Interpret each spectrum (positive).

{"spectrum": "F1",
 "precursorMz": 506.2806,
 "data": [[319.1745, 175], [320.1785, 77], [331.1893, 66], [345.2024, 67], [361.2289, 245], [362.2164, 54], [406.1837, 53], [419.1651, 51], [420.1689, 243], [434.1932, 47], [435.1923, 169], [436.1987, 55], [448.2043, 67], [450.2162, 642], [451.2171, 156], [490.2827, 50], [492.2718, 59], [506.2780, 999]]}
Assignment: Precursor loses C4H8 to 450.2162. Candidate ion formulas, none certain: C24H44NO8S+ 0.21. RT = 23.8 min

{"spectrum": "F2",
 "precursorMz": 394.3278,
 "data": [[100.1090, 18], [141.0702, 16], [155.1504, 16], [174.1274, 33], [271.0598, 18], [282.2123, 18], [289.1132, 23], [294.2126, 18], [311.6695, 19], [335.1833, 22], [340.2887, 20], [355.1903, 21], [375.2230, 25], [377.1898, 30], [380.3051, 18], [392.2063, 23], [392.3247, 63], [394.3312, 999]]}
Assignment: Fragments with one fitting formula: 174.1274 C12H16N+, 141.0702 C11H9+. RT = 23.9 min

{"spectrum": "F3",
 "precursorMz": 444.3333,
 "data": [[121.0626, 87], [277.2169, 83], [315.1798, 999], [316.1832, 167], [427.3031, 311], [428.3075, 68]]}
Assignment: Likely CC(C)(C)CC(C)(C)c1ccc(OCCOCCOCCOCCOCCO)cc1 (C24H42O6, [M+NH4]+). RT = 24.0 min.
Peak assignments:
315.1798 C16H27O6+
427.3031 C24H43O6+ loss of NH3
Chance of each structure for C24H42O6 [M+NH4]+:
CC(C)(C)CC(C)(C)c1ccc(OCCOCCOCCOCCOCCO)cc1 (74%)
none of these (26%)

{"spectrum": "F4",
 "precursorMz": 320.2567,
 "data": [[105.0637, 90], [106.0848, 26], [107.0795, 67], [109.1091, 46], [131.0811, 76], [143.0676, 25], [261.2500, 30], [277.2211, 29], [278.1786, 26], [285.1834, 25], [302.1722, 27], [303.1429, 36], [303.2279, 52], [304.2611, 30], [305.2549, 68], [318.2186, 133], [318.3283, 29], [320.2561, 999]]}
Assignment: Ion formula probably C18H35NNaO2+. Another ion of the same compound would help confirm this. RT = 24.1 min

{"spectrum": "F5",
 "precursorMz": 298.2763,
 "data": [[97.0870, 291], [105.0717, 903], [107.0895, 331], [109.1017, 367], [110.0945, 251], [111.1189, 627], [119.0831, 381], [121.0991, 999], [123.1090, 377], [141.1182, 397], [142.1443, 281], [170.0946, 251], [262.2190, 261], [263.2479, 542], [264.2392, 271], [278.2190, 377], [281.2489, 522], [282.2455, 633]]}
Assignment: Ion formula probably C18H36NO2+. Much of the strong signal is not assigned to this ion. RT = 24.1 min

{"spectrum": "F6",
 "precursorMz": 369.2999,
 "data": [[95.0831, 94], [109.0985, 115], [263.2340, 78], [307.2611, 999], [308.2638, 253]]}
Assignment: Candidate ion formulas, none certain: C22H41O4+ 0.13. RT = 24.1 min

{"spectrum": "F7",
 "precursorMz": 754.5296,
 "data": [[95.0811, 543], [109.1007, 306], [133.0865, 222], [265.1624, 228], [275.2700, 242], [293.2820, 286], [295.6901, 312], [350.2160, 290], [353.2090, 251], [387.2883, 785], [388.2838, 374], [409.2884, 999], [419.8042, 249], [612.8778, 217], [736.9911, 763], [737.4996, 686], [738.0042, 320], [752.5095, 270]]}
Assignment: Precursor loses NH3 to 737.4996. Fragments with one fitting formula: 109.1007 C8H13+. RT = 24.1 min

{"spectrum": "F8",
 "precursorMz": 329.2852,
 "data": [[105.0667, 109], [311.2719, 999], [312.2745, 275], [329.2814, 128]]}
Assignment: Ion formula probably C23H37O+. RT = 24.2 min.
Peak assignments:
311.2719 C23H35+ loss of H2O
329.2814 precursor

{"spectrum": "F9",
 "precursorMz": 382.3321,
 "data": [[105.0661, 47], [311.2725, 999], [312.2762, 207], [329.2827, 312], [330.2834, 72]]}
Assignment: C23H44NO3+; most likely C23H40O3 as [M+NH4]+. No structure assigned. Class: Steroids and steroid derivatives. RT = 24.2 min.
Peak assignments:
311.2725 C23H35+ loss of H9NO3
329.2827 C23H37O+ loss of 2 H2O + NH3
Chance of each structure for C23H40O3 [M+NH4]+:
24-Nor-5beta-cholane-3alpha,7alpha,12alpha-triol, CCC(C)C1CCC2C3C(O)CC4CC(O)CCC4(C)C3CC(O)C12C (44%)
CCCC(C)C1C(O)CC2C1CCC1C2C(O)CC2CC(O)CCC21C (5%)
24-Nor-5beta-cholane-3alpha,7alpha,23-triol, CC(CCO)C1CCC2C3C(O)CC4CC(O)CCC4(C)C3CCC12C (4%)
none of these (47%)

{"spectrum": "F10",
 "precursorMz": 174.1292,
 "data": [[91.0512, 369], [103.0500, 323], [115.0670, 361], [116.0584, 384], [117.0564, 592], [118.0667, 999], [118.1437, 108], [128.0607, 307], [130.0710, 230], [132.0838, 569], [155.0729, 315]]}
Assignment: C12H16N+; most likely C12H15N as [M+H]+. No structure assigned. Much of the strong signal is not assigned to this ion. RT = 24.2 min

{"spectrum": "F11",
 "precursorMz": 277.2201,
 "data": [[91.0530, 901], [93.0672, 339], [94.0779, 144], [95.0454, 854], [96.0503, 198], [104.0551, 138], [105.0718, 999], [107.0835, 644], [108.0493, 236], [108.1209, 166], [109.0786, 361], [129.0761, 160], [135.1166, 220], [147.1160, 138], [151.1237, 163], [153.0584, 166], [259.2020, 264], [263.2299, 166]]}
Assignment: Not annotated. RT = 24.3 min

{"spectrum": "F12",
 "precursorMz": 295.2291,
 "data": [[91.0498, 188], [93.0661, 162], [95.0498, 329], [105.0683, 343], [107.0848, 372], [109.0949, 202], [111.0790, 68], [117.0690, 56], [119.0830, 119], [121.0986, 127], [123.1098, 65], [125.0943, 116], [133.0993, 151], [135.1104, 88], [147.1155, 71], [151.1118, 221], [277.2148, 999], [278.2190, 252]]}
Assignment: C18H31O3+; most likely C18H30O3 as [M+H]+. No structure assigned. RT = 24.3 min.
Peak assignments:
95.0498 C6H7O+
105.0683 C8H9+
107.0848 C8H11+
111.0790 C7H11O+
117.0690 C9H9+
125.0943 C8H13O+
133.0993 C10H13+
147.1155 C11H15+
151.1118 C10H15O+
277.2148 C18H29O2+ loss of H2O

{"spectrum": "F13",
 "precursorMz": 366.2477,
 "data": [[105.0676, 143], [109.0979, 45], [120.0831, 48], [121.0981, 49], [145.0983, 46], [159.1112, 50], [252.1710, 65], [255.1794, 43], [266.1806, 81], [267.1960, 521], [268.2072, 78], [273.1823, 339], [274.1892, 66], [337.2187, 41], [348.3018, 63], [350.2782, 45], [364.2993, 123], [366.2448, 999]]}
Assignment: Candidate ion formulas, none certain: C21H36NO2S+ 0.18. RT = 24.4 min

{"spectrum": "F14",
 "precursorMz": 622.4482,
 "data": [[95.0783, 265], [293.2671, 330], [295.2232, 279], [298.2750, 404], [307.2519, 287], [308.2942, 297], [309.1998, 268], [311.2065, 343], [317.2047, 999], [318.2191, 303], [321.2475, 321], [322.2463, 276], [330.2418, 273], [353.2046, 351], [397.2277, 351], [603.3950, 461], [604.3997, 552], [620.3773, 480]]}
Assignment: Not annotated. RT = 24.4 min

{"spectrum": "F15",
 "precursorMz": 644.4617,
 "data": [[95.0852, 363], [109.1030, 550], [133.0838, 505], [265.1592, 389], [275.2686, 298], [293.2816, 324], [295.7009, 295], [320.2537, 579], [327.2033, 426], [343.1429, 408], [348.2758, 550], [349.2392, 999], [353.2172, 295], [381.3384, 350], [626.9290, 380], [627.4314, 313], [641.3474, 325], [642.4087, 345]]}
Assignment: Precursor loses NH3 to 627.4314. Fragments with one fitting formula: 95.0852 C7H11+. RT = 24.5 min

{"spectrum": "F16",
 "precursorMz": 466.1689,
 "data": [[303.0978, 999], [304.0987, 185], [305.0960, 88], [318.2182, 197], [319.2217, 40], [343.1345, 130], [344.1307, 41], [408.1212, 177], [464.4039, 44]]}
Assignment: Candidate ion formulas, none certain: C26H28NO5S+ 0.10. RT = 24.5 min

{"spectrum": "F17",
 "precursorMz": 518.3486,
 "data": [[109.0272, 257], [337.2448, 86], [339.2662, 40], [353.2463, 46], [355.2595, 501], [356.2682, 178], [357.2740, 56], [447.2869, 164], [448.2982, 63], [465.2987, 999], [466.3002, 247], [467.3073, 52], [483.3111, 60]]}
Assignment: C30H48NO6+; most likely C30H44O6 as [M+NH4]+. No structure assigned. Class: Steroids and steroid derivatives. RT = 24.5 min.
Peak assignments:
109.0272 C6H5O2+
339.2662 C24H35O+
353.2463 C24H33O2+
355.2595 C24H35O2+
447.2869 C30H39O3+ loss of H9NO3
465.2987 C30H41O4+ loss of 2 H2O + NH3
483.3111 C30H43O5+ loss of H2O + NH3
Chance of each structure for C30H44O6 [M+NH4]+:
CC(CCC(=O)Oc1ccccc1O)C1CCC2C3C(O)CC4CC(O)CCC4(C)C3CC(O)C12C (22%)
CC(CCC(=O)Oc1ccc(O)cc1)C1CCC2C3C(O)CC4CC(O)CCC4(C)C3CC(O)C12C (in silico) (7%)
none of these (71%)

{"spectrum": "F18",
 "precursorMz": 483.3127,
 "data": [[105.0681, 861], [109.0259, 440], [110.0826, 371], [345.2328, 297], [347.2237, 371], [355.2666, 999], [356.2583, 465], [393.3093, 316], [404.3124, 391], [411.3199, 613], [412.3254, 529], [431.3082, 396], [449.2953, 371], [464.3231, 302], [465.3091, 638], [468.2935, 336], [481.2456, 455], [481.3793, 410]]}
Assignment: Unknown. RT = 24.5 min

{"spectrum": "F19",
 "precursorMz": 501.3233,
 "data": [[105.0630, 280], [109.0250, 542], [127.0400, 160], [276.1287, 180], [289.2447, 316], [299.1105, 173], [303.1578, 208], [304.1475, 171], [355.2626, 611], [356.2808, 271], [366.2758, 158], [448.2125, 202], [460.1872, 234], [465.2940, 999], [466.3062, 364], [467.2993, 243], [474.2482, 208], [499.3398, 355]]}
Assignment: Ion formula probably C30H45O6+. Much of the strong signal is not assigned to this ion. RT = 24.5 min

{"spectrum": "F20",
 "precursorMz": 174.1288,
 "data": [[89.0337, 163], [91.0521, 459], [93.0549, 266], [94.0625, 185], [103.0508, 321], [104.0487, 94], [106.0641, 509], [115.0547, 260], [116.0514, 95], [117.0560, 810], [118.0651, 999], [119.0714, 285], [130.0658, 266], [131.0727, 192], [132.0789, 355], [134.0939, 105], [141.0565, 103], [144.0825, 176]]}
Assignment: C12H16N+; most likely C12H15N as [M+H]+. No structure assigned. RT = 24.9 min.
Peak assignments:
104.0487 C7H6N+ loss of C5H10
106.0641 C7H8N+ loss of C5H8
115.0547 C9H7+ loss of C3H9N
118.0651 C8H8N+ loss of C4H8
130.0658 C9H8N+ loss of C3H8
132.0789 C9H10N+ loss of C3H6

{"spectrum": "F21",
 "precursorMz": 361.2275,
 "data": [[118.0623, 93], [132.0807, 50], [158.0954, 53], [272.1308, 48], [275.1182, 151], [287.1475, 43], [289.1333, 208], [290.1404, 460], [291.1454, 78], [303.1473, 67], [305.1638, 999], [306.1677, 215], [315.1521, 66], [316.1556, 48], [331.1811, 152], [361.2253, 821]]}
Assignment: Precursor loses C4H8 to 305.1638. Fragments with one fitting formula: 132.0807 C9H10N+. Candidate ion formulas, none certain: C24H29N2O+ 0.27. RT = 24.9 min

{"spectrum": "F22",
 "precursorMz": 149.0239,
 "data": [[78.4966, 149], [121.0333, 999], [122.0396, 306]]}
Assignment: The ion is C8H5O3+. Possibly formed in the source. Much of the strong signal is not assigned to this ion. RT = 24.9 min

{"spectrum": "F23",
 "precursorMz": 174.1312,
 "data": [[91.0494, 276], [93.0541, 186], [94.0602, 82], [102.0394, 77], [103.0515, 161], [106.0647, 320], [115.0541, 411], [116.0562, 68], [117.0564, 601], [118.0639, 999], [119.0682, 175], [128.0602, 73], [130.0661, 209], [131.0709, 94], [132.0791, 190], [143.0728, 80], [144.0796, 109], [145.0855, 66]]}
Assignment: Not annotated. RT = 24.9 min

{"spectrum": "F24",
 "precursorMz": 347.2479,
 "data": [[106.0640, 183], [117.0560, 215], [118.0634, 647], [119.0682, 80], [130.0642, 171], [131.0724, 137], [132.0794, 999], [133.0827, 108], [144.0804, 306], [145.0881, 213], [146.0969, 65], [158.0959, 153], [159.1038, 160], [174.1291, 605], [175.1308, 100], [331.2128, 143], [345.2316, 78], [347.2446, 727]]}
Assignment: Possibly a dimer of the ion at 174.1291. Fragments with one fitting formula: 158.0959 C11H12N+, 144.0804 C10H10N+. RT = 24.9 min

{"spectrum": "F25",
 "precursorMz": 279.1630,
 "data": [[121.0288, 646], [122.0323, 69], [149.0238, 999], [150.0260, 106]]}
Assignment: Tentatively Dibutyl phthalate, CCCCOC(=O)c1ccccc1C(=O)OCCCC or a related isomer (C16H22O4, [M+H]+). RT = 25.0 min.
Peak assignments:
121.0288 C7H5O2+
149.0238 C8H5O3+
Chance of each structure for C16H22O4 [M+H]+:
Dibutyl phthalate, CCCCOC(=O)c1ccccc1C(=O)OCCCC (52%)
Diisobutyl phthalate, CC(C)COC(=O)c1ccccc1C(=O)OCC(C)C (15%)
MEHP, CCCCC(CC)COC(=O)c1ccccc1C(=O)O (3%)
none of these (30%)

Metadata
Instrument: micrOTOF-Q II
Preparation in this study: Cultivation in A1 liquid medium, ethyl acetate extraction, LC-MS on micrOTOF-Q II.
Sample metadata: material: bacterial culture extract; run type: medium control; extract: ethyl acetate; method: micrOTOF-Q II; medium: A1 liquid medium
Data set: Marine Bacteria from Sao / Brazil
